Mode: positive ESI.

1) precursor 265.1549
67.0549 (24) (C5H7+ (loss of C9H14N2O3)) / 70.0657 (35) (C4H8N+ (loss of C10H13NO3)) / 72.0814 (100) (C4H10N+ (loss of C10H11NO3)) / 81.0704 (25) (C6H9+ (loss of C8H12N2O3)) / 84.0812 (24) (C5H10N+ (loss of C9H11NO3)) / 85.0289 (60) (C4H5O2+ (loss of C10H16N2O))
86.0969 (25) (C5H12N+ (loss of C9H9NO3)) / 120.0809 (46) (C8H10N+ (loss of C6H11NO3)) / 122.0715 (34) / 137.0459 (34)
Assignment: [M+H]+ of C14H20N2O3; a weak lead is Valylphenylalanine, CC(C)C(N)C(=O)NC(Cc1ccccc1)C(=O)O or something close to it. This scan alone may not settle the call. (p = 0.51). It comes off at 2.1 min.
Ranked candidates for C14H20N2O3 [M+H]+: Valylphenylalanine, CC(C)C(N)C(=O)NC(Cc1ccccc1)C(=O)O 0.17; not listed 0.83

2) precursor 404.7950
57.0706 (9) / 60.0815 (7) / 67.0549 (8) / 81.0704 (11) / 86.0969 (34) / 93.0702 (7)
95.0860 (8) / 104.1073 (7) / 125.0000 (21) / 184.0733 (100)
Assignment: Fragments with one fitting formula: 104.1073 C5H14NO+, 95.0860 C7H11+, 93.0702 C7H9+, 86.0969 C5H12N+, 81.0704 C6H9+, 67.0549 C5H7+, 60.0815 C3H10N+, 57.0706 C4H9+. It comes off at 3.5 min.

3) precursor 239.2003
55.0550 (45) (C4H7+ (loss of C11H20O2)) / 56.9655 (48) / 57.0707 (50) (C4H9+ (loss of C11H18O2)) / 67.0549 (63) (C5H7+ (loss of C10H20O2)) / 81.0703 (85) (C6H9+ (loss of C9H18O2)) / 84.9602 (100)
93.0703 (44) (C7H9+ (loss of C8H18O2)) / 95.0859 (64) (C7H11+ (loss of C8H16O2)) / 113.9639 (59) / 192.9105 (48)
Assignment: Ion formula C15H27O2+; adduct and structure open. (p = 0.99). It comes off at 6.0 min.

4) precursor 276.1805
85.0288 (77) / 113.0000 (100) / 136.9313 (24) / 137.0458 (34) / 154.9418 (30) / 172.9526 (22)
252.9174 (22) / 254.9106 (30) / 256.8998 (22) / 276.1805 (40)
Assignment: Ion formula probably C13H26NO5+. This scan alone may not settle the call. Some main peaks are unassigned, so the spectrum may be mixed. It comes off at 1.7 min.

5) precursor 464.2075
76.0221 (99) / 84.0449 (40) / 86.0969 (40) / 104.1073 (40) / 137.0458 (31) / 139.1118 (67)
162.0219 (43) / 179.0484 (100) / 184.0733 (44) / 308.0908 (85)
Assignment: Fragments with one fitting formula: 104.1073 C5H14NO+, 86.0969 C5H12N+, 84.0449 C4H6NO+. Candidate ion formulas, none certain: C19H34N3O8S+ 0.11. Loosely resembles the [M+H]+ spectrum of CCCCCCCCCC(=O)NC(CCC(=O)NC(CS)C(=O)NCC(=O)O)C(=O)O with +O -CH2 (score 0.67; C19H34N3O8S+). It comes off at 2.3 min.

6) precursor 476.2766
62.0608 (44) (C2H8NO+) / 67.0549 (55) (C5H7+) / 79.0548 (35) (C6H7+) / 81.0703 (46) (C6H9+) / 86.0969 (35) (C5H12N+) / 93.0703 (42) (C7H9+)
137.0458 (53) / 174.1124 (36) (C8H16NO3+) / 184.0733 (58) (C5H15NO4P+) / 335.2573 (100)
Assignment: Ion formula C23H43NO7P+; adduct and structure open. Class: Glycerophospholipids. (p = 0.99). It comes off at 2.6 min.

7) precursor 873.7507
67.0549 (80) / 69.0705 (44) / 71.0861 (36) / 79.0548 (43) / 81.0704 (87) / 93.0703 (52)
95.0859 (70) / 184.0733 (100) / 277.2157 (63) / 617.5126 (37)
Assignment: Fragments with one fitting formula: 95.0859 C7H11+, 93.0703 C7H9+, 81.0704 C6H9+, 79.0548 C6H7+, 71.0861 C5H11+, 69.0705 C5H9+, 67.0549 C5H7+. It comes off at 4.9 min.

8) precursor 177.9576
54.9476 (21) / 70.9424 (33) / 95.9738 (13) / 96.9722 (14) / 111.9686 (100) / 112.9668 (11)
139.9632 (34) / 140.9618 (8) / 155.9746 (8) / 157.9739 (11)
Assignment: Likely inorganic or metal-containing ion. (p = 0.80). It comes off at 6.5 min.

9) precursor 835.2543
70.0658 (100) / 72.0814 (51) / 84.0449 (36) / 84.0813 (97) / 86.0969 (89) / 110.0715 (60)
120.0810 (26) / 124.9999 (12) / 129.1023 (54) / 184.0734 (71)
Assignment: Fragments with one fitting formula: 120.0810 C8H10N+, 110.0715 C5H8N3+, 86.0969 C5H12N+, 84.0813 C5H10N+, 84.0449 C4H6NO+, 72.0814 C4H10N+, 70.0658 C4H8N+. It comes off at 6.1 min.

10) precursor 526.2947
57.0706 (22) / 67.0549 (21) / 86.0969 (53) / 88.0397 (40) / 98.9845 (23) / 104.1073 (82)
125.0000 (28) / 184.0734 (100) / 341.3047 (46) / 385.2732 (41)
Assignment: Fragments with one fitting formula: 104.1073 C5H14NO+, 88.0397 C3H6NO2+, 86.0969 C5H12N+, 67.0549 C5H7+, 57.0706 C4H9+. It comes off at 5.7 min.

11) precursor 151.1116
67.0548 (19) (C5H7+ (loss of C5H8O)) / 79.0547 (22) (C6H7+ (loss of C4H8O)) / 81.0340 (16) (C5H5O+ (loss of C5H10)) / 81.0704 (27) (C6H9+ (loss of C4H6O)) / 91.0546 (20) (C7H7+ (loss of C3H8O)) / 93.0702 (28) (C7H9+ (loss of C3H6O))
95.0495 (16) (C6H7O+ (loss of C4H8)) / 105.0701 (17) (C8H9+ (loss of C2H6O)) / 107.0857 (18) (C8H11+ (loss of C2H4O)) / 151.1116 (100) (C10H15O+ precursor)
Assignment: Ion C10H15O+, likely [M+H]+ of C10H14O; structure open. (p = 0.87). It comes off at 2.7 min.

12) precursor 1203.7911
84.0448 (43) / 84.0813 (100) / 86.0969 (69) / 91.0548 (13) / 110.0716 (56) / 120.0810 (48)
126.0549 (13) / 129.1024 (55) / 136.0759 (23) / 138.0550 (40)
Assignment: Fragments with one fitting formula: 120.0810 C8H10N+, 110.0716 C5H8N3+, 91.0548 C7H7+, 86.0969 C5H12N+, 84.0813 C5H10N+, 84.0448 C4H6NO+. It comes off at 6.0 min.

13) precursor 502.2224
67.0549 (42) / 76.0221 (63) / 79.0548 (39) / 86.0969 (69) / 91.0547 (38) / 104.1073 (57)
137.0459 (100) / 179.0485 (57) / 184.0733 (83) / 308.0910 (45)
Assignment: Fragments with one fitting formula: 104.1073 C5H14NO+, 91.0547 C7H7+, 86.0969 C5H12N+, 79.0548 C6H7+, 67.0549 C5H7+. It comes off at 2.4 min.

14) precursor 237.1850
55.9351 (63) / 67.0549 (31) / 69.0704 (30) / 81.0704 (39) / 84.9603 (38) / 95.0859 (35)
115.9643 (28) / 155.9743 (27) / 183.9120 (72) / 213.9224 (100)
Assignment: Ion formula probably C15H25O2+. Some main peaks are unassigned, so the spectrum may be mixed. It comes off at 6.9 min.

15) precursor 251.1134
67.0549 (4) / 69.0705 (10) (C5H9+ (loss of C6H6N4O3)) / 79.0548 (4) / 81.0704 (4) / 95.0858 (3) / 97.0651 (9) (C6H9O+ (loss of C5H6N4O2))
136.0618 (5) / 137.0457 (100) (C5H5N4O+ (loss of C6H10O2)) / 138.0498 (4) / 251.1135 (44) (C11H15N4O3+ precursor)
Assignment: Ion C11H15N4O3+, likely [M+H]+ of C11H14N4O3; structure open. (p = 0.74). It comes off at 3.2 min.

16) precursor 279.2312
67.0548 (76) (C5H7+) / 69.0704 (29) (C5H9+) / 79.0547 (35) (C6H7+) / 81.0703 (100) (C6H9+ (loss of C12H22O2)) / 91.0545 (26) (C7H7+ (loss of C11H24O2)) / 93.0703 (34) (C7H9+ (loss of C11H22O2))
95.0859 (79) (C7H11+ (loss of C11H20O2)) / 109.1015 (53) (C8H13+ (loss of C10H18O2)) / 149.0230 (70) / 279.2310 (35) (C18H31O2+ precursor)
Assignment: Tentatively the lipid FA 18:2;O (C18H32O3, [M+H-H2O]+). (p = 0.54). It comes off at 4.0 min.

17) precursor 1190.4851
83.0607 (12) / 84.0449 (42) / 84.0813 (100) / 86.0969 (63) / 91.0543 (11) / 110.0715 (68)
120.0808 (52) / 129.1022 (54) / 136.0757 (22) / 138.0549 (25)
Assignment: Fragments with one fitting formula: 120.0808 C8H10N+, 110.0715 C5H8N3+, 91.0543 C7H7+, 86.0969 C5H12N+, 84.0813 C5H10N+, 84.0449 C4H6NO+, 83.0607 C4H7N2+. It comes off at 6.1 min.

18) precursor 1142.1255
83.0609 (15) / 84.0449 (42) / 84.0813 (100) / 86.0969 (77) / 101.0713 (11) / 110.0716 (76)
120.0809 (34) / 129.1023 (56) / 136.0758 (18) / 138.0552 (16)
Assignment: Fragments with one fitting formula: 138.0552 C7H8NO2+, 120.0809 C8H10N+, 110.0716 C5H8N3+, 101.0713 C4H9N2O+, 86.0969 C5H12N+, 84.0813 C5H10N+, 84.0449 C4H6NO+, 83.0609 C4H7N2+. It comes off at 6.0 min.

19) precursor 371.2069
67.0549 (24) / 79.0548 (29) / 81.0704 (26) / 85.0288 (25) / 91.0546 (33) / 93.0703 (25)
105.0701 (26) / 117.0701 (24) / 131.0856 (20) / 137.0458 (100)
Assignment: Candidate ion formulas, none certain: C20H27N4O3+ 0.50. The first would be C20H26N4O3 as [M+H]+. If C20H27N4O3+: peaks explained: 137.0458 C5H5N4O+, 131.0856 C10H11+, 117.0701 C9H9+, 105.0701 C8H9+, 93.0703 C7H9+, 91.0546 C7H7+, 85.0288 C4H5O2+, 81.0704 C6H9+, 79.0548 C6H7+, 67.0549 C5H7+. It comes off at 2.6 min.

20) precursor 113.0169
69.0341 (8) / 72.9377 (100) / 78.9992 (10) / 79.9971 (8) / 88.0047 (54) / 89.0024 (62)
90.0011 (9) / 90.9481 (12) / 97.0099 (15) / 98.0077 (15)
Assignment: Unassigned. It comes off at 6.1 min.

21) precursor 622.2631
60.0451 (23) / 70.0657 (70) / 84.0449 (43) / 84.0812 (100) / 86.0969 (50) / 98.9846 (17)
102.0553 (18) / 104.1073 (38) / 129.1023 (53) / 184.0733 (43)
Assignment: Fragments with one fitting formula: 104.1073 C5H14NO+, 102.0553 C4H8NO2+, 86.0969 C5H12N+, 84.0812 C5H10N+, 84.0449 C4H6NO+, 70.0657 C4H8N+, 60.0451 C2H6NO+. It comes off at 2.2 min.

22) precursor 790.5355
67.0549 (10) (C5H7+) / 79.0548 (9) (C6H7+) / 81.0704 (9) (C6H9+) / 86.0969 (33) (C5H12N+) / 91.0547 (11) (C7H7+) / 95.0859 (7) (C7H11+)
125.0000 (24) (C2H6O4P+) / 184.0734 (100) (C5H15NO4P+) / 185.0770 (8) / 649.5179 (12)
Assignment: Ion formula probably C45H77NO8P+. Class: Glycerophospholipids. (p = 0.86). It comes off at 3.6 min.

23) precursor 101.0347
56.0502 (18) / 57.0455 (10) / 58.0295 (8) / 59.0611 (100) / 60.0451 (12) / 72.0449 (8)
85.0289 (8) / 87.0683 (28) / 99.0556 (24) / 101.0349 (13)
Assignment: Ion C3H5N2O2+, likely [M+H]+ of C3H4N2O2; structure open. Some main peaks are unassigned, so the spectrum may be mixed. It comes off at 3.7 min.

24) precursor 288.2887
57.0706 (14) (C4H9+) / 67.0548 (5) (C5H7+) / 70.0657 (11) (C4H8N+) / 71.0860 (6) (C5H11+) / 81.0703 (5) (C6H9+) / 88.0760 (20) (C4H10NO+)
91.0546 (8) / 93.0702 (5) (C7H9+ (loss of C10H29NO2)) / 106.0864 (22) (C4H12NO2+ (loss of C13H26)) / 288.2890 (100) (C17H38NO2+ precursor)
Assignment: Ion formula probably C17H38NO2+. (p = 0.84). It comes off at 2.8 min.
Ranked candidates for C17H34O2 [M+NH4]+: Methyl hexadecanoate, CCCCCCCCCCCCCCCC(=O)OC 0.23; FA 17:0, CCCCCCCCCCCCCCCCC(=O)O 0.06; not listed 0.71

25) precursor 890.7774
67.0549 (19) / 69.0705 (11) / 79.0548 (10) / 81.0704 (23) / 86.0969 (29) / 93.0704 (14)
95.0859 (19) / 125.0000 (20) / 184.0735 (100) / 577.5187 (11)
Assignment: Fragments with one fitting formula: 95.0859 C7H11+, 93.0704 C7H9+, 86.0969 C5H12N+, 81.0704 C6H9+, 79.0548 C6H7+, 69.0705 C5H9+, 67.0549 C5H7+. It comes off at 4.3 min.

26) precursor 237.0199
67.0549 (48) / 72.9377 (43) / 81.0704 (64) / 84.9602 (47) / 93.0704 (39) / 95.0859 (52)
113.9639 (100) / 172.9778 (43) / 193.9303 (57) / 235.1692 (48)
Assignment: Likely inorganic or metal-containing ion. (p = 0.80). It comes off at 6.2 min.

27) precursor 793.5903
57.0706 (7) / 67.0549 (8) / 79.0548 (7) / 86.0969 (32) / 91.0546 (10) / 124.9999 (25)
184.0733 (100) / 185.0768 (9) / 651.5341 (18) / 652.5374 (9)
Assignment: Fragments with one fitting formula: 91.0546 C7H7+, 86.0969 C5H12N+, 79.0548 C6H7+, 67.0549 C5H7+, 57.0706 C4H9+. It comes off at 3.7 min.

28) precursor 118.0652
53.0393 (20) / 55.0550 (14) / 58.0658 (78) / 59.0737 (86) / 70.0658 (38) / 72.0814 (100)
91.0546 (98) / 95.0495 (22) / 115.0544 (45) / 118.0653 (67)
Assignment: Ion formula C8H8N+; adduct and structure open. It comes off at 2.7 min.

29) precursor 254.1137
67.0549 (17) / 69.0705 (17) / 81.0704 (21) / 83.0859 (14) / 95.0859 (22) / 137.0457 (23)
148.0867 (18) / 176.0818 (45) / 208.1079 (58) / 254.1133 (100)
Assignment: Fragments with one fitting formula: 148.0867 C8H10N3+, 95.0859 C7H11+, 83.0859 C6H11+, 81.0704 C6H9+, 69.0705 C5H9+, 67.0549 C5H7+. It comes off at 2.0 min.

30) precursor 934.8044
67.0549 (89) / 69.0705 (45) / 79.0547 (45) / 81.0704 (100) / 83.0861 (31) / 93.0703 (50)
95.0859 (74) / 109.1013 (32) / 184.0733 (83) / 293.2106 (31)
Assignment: Fragments with one fitting formula: 109.1013 C8H13+, 95.0859 C7H11+, 93.0703 C7H9+, 83.0861 C6H11+, 81.0704 C6H9+, 79.0547 C6H7+, 69.0705 C5H9+, 67.0549 C5H7+. It comes off at 4.5 min.

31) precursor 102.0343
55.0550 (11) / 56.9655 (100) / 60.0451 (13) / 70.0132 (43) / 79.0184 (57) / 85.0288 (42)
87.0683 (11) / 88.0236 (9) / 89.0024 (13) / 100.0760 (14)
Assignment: Not annotated. It comes off at 7.5 min.

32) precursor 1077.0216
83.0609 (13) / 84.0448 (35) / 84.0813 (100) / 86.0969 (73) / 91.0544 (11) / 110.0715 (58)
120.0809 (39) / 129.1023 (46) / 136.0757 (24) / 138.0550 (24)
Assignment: Fragments with one fitting formula: 120.0809 C8H10N+, 110.0715 C5H8N3+, 91.0544 C7H7+, 86.0969 C5H12N+, 84.0813 C5H10N+, 84.0448 C4H6NO+, 83.0609 C4H7N2+. It comes off at 6.0 min.

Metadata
Source: Mus musculus
MS platform: Q Exactive
Latitude and longitude as deposited: 35.19 N, 97.44 W
Method: C8 column, positive mode, Q Exactive
Material: heart slices
Extract: methanol-water (1:1)
Title: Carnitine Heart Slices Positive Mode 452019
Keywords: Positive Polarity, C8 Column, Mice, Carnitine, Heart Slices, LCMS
